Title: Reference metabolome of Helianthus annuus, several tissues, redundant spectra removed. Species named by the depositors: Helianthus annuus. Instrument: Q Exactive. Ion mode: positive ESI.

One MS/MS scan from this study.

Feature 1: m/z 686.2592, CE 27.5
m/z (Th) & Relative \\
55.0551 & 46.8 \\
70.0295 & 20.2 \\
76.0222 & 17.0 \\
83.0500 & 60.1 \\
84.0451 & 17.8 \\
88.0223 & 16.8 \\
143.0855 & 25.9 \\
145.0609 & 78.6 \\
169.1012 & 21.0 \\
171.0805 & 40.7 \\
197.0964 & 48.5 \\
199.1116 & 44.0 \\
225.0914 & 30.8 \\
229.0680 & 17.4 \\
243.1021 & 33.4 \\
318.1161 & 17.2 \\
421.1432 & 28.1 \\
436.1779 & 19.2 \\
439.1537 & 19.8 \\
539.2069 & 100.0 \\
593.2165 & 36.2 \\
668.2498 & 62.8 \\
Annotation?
Neutral losses: H2O to 668.2498. Low-mass fragments fit 171.0805 C12H11O+, 169.1012 C13H13+, 145.0609 C5H9N2O3+, 143.0855 C11H11+, 84.0451 C4H6NO+. Often a marker: 84.0451 (glutamate or glutamine fragment); isomers are possible. Ranked ion formulas (unconfirmed): C37H37N5NaO7+ 0.10. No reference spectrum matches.
